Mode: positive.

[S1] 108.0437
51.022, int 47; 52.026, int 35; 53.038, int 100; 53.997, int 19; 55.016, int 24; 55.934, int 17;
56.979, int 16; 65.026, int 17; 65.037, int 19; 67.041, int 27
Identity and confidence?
Likely formula C6H5NO ([M+H]+, ion C6H6NO+). It comes off at 40 s.
Ranked candidates for C6H5NO [M+H]+: Pyridine-3-carbaldehyde, O=Cc1cccnc1: 0.20; Nitrosobenzene, O=Nc1ccccc1: 0.08; none of these: 0.72
Annotated peaks: 51.022 C4H3+ loss of C2H3NO; 53.038 C4H5+ loss of C2HNO; 53.997 C2NO+ loss of C4H6; 55.016 C3H3O+ loss of C3H3N; 65.037 C5H5+ loss of HNCO

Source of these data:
Sample origin: Antarctic bacteria
MS platform: Agilent QTOF
Treatment: untreated control
Medium: SBD
Study: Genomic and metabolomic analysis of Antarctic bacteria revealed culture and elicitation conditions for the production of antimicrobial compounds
